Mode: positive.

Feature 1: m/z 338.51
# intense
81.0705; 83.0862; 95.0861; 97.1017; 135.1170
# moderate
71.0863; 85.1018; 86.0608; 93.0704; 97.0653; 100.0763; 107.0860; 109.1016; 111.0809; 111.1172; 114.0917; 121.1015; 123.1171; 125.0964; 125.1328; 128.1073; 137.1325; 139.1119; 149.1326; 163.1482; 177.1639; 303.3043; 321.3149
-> Small ions: 135.1170 C10H15+, 128.1073 C7H14NO+, 125.1328 C9H17+, 125.0964 C8H13O+, 123.1171 C9H15+, 121.1015 C9H13+, 114.0917 C6H12NO+, 111.1172 C8H15+, 111.0809 C7H11O+, 109.1016 C8H13+, 107.0860 C8H11+, 100.0763 C5H10NO+, 97.1017 C7H13+, 97.0653 C6H9O+, 95.0861 C7H11+, 93.0704 C7H9+, 86.0608 C4H8NO+, 85.1018 C6H13+, 83.0862 C6H11+, 81.0705 C6H9+, 71.0863 C5H11+. tR 2788 s.

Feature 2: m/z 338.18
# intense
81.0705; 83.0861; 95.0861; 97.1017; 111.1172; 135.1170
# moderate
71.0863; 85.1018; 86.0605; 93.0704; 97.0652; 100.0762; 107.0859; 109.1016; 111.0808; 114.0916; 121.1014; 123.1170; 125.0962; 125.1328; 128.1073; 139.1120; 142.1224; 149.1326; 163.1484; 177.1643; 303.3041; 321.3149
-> Small ions: 163.1484 C12H19+, 135.1170 C10H15+, 128.1073 C7H14NO+, 125.1328 C9H17+, 123.1170 C9H15+, 121.1014 C9H13+, 114.0916 C6H12NO+, 111.1172 C8H15+, 111.0808 C7H11O+, 109.1016 C8H13+, 107.0859 C8H11+, 100.0762 C5H10NO+, 97.1017 C7H13+, 97.0652 C6H9O+, 95.0861 C7H11+, 93.0704 C7H9+, 86.0605 C4H8NO+, 85.1018 C6H13+, 83.0861 C6H11+, 81.0705 C6H9+, 71.0863 C5H11+. tR 2789 s.

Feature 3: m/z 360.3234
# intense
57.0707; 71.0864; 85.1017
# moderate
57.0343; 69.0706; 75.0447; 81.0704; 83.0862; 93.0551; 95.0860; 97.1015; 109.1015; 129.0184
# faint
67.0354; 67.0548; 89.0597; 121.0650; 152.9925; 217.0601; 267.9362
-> Small ions: 109.1015 C8H13+, 97.1015 C7H13+, 95.0860 C7H11+, 93.0551 C3H9O3+, 89.0597 C4H9O2+, 85.1017 C6H13+, 83.0862 C6H11+, 81.0704 C6H9+, 75.0447 C3H7O2+, 71.0864 C5H11+, 69.0706 C5H9+, 67.0548 C5H7+, 57.0707 C4H9+, 57.0343 C3H5O+. tR 2790 s.

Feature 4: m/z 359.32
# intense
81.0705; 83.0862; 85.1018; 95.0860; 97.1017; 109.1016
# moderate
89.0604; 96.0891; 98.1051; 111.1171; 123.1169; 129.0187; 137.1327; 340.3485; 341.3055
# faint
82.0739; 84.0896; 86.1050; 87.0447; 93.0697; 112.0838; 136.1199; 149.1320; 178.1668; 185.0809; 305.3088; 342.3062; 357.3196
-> Small ions: 137.1327 C10H17+, 123.1169 C9H15+, 111.1171 C8H15+, 109.1016 C8H13+, 97.1017 C7H13+, 95.0860 C7H11+, 89.0604 C4H9O2+, 87.0447 C4H7O2+, 85.1018 C6H13+, 83.0862 C6H11+, 81.0705 C6H9+. tR 2790 s.

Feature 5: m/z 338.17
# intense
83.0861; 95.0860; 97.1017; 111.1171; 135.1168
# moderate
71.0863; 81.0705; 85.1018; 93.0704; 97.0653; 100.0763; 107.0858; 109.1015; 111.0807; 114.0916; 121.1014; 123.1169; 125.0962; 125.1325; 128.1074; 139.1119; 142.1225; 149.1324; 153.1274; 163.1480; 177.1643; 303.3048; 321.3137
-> Small ions: 128.1074 C7H14NO+, 123.1169 C9H15+, 121.1014 C9H13+, 114.0916 C6H12NO+, 111.1171 C8H15+, 111.0807 C7H11O+, 109.1015 C8H13+, 107.0858 C8H11+, 100.0763 C5H10NO+, 97.1017 C7H13+, 97.0653 C6H9O+, 95.0860 C7H11+, 93.0704 C7H9+, 85.1018 C6H13+, 83.0861 C6H11+, 81.0705 C6H9+, 71.0863 C5H11+. tR 2790 s.

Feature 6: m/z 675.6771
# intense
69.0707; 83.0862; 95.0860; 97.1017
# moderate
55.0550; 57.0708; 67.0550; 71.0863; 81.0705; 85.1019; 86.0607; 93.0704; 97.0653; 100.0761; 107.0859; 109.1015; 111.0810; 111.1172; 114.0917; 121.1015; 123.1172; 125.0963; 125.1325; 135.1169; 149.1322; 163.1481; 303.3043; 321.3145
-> Small ions: 123.1172 C9H15+, 121.1015 C9H13+, 114.0917 C6H12NO+, 111.1172 C8H15+, 111.0810 C7H11O+, 109.1015 C8H13+, 107.0859 C8H11+, 100.0761 C5H10NO+, 97.1017 C7H13+, 97.0653 C6H9O+, 95.0860 C7H11+, 93.0704 C7H9+, 86.0607 C4H8NO+, 85.1019 C6H13+, 83.0862 C6H11+, 81.0705 C6H9+, 71.0863 C5H11+, 69.0707 C5H9+, 67.0550 C5H7+, 55.0550 C4H7+. tR 2791 s.

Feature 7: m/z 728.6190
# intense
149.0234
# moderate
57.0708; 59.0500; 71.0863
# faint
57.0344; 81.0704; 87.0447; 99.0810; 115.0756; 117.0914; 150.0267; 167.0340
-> Small ions: 71.0863 C5H11+, 59.0500 C3H7O+, 57.0708 C4H9+. tR 2792 s.

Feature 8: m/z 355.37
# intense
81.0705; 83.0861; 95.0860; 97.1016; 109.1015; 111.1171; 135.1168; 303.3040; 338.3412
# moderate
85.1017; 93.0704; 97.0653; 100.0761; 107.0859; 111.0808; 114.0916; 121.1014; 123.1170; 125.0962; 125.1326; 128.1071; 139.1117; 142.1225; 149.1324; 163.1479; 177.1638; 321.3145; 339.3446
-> Small ions: 125.1326 C9H17+, 123.1170 C9H15+, 121.1014 C9H13+, 114.0916 C6H12NO+, 111.1171 C8H15+, 111.0808 C7H11O+, 109.1015 C8H13+, 107.0859 C8H11+, 100.0761 C5H10NO+, 97.1016 C7H13+, 97.0653 C6H9O+, 95.0860 C7H11+, 93.0704 C7H9+, 85.1017 C6H13+, 83.0861 C6H11+, 81.0705 C6H9+. tR 2792 s.

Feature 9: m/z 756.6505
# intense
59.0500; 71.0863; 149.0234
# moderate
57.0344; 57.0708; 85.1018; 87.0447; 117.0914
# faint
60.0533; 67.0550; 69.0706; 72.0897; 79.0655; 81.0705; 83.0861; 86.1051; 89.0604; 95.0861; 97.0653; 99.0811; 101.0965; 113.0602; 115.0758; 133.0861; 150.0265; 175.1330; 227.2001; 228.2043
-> Small ions: 117.0914 C6H13O2+, 115.0758 C6H11O2+, 99.0811 C6H11O+, 89.0604 C4H9O2+, 87.0447 C4H7O2+, 85.1018 C6H13+, 81.0705 C6H9+, 71.0863 C5H11+, 59.0500 C3H7O+, 57.0708 C4H9+, 57.0344 C3H5O+. tR 2793 s.

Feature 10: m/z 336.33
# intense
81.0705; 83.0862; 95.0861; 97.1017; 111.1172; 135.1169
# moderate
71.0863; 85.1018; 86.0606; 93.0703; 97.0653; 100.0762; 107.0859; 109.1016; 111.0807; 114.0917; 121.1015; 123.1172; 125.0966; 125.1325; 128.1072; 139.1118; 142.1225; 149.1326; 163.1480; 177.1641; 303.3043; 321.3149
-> Small ions: 128.1072 C7H14NO+, 125.0966 C8H13O+, 123.1172 C9H15+, 121.1015 C9H13+, 114.0917 C6H12NO+, 111.1172 C8H15+, 111.0807 C7H11O+, 109.1016 C8H13+, 107.0859 C8H11+, 100.0762 C5H10NO+, 97.1017 C7H13+, 97.0653 C6H9O+, 95.0861 C7H11+, 93.0703 C7H9+, 86.0606 C4H8NO+, 85.1018 C6H13+, 83.0862 C6H11+, 81.0705 C6H9+, 71.0863 C5H11+. tR 2793 s.

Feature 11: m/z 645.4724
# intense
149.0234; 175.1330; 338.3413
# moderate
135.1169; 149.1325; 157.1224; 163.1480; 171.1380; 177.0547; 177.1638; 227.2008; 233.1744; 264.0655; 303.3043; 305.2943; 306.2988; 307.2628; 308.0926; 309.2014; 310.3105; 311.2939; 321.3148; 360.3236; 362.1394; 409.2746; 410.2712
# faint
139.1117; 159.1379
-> Small ions: 135.1169 C10H15+. tR 2794 s.

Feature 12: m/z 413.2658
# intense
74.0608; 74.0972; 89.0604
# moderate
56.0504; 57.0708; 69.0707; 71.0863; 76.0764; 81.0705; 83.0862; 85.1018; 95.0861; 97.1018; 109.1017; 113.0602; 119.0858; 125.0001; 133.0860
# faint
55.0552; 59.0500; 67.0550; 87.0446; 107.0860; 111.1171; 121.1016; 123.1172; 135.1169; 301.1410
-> Small ions: 123.1172 C9H15+, 121.1016 C9H13+, 119.0858 C9H11+, 113.0602 C6H9O2+, 111.1171 C8H15+, 109.1017 C8H13+, 107.0860 C8H11+, 97.1018 C7H13+, 95.0861 C7H11+, 89.0604 C4H9O2+, 87.0446 C4H7O2+, 85.1018 C6H13+, 83.0862 C6H11+, 81.0705 C6H9+, 76.0764 C3H10NO+, 74.0972 C4H12N+, 74.0608 C3H8NO+, 71.0863 C5H11+, 69.0707 C5H9+, 67.0550 C5H7+, 59.0500 C3H7O+, 57.0708 C4H9+. tR 2794 s.

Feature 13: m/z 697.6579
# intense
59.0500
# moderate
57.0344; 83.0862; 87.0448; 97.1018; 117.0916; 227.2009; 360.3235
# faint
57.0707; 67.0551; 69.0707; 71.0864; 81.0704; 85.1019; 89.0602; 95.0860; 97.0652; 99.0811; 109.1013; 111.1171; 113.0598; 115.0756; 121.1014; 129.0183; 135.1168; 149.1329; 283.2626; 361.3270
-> Small ions: 117.0916 C6H13O2+, 115.0756 C6H11O2+, 99.0811 C6H11O+, 97.1018 C7H13+, 87.0448 C4H7O2+, 83.0862 C6H11+, 81.0704 C6H9+, 71.0864 C5H11+, 69.0707 C5H9+, 59.0500 C3H7O+, 57.0707 C4H9+, 57.0344 C3H5O+. tR 2794 s.

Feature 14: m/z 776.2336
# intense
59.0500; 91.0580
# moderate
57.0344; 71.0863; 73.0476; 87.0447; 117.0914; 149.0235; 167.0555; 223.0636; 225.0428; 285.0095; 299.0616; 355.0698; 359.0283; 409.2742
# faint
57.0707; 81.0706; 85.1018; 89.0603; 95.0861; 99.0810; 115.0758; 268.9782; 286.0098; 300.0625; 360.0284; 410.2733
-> Reads as siloxane background ion. tR 2796 s.

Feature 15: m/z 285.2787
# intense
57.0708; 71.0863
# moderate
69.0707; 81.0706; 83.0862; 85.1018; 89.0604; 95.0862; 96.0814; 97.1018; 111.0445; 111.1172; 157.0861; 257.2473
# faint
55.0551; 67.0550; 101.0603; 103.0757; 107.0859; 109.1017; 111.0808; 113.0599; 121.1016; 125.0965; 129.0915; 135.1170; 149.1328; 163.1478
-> Small ions: 129.0915 C7H13O2+, 111.1172 C8H15+, 103.0757 C5H11O2+, 101.0603 C5H9O2+, 97.1018 C7H13+, 89.0604 C4H9O2+, 85.1018 C6H13+, 83.0862 C6H11+, 81.0706 C6H9+, 71.0863 C5H11+, 69.0707 C5H9+, 67.0550 C5H7+, 57.0708 C4H9+. tR 2796 s.

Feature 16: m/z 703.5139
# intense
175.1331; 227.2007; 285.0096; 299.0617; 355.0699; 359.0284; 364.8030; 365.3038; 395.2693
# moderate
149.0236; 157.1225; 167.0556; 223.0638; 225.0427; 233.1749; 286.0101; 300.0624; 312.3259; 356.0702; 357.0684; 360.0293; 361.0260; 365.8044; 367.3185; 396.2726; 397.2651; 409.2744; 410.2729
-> Reads as siloxane background ion. tR 2797 s.

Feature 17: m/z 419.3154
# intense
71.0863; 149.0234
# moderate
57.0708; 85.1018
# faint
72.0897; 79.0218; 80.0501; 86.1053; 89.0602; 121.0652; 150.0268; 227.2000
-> Small ions: 85.1018 C6H13+, 71.0863 C5H11+, 57.0708 C4H9+. tR 2798 s.

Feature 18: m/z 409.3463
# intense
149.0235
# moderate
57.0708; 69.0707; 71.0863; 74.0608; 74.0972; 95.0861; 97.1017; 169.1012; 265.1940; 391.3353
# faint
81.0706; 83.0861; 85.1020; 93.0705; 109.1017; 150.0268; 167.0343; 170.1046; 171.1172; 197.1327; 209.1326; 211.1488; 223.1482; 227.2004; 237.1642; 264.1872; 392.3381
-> Small ions: 171.1172 C13H15+, 109.1017 C8H13+, 97.1017 C7H13+, 95.0861 C7H11+, 93.0705 C7H9+, 83.0861 C6H11+, 81.0706 C6H9+, 74.0972 C4H12N+, 74.0608 C3H8NO+, 71.0863 C5H11+, 69.0707 C5H9+, 57.0708 C4H9+. tR 2798 s.

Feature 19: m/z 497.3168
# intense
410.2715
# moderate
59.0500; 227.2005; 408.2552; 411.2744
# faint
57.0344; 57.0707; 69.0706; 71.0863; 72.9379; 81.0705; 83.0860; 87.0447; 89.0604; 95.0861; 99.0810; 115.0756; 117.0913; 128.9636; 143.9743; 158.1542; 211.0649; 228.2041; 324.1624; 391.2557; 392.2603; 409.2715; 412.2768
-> Small ions: 87.0447 C4H7O2+, 59.0500 C3H7O+, 57.0344 C3H5O+. tR 2798 s.

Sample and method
Species: Theonella swinhoei
Mass spectrometer: Q Exactive
Preparation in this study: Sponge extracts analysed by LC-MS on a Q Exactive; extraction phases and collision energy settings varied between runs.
Project: Theonella swinhoei (white chemotype)
Repository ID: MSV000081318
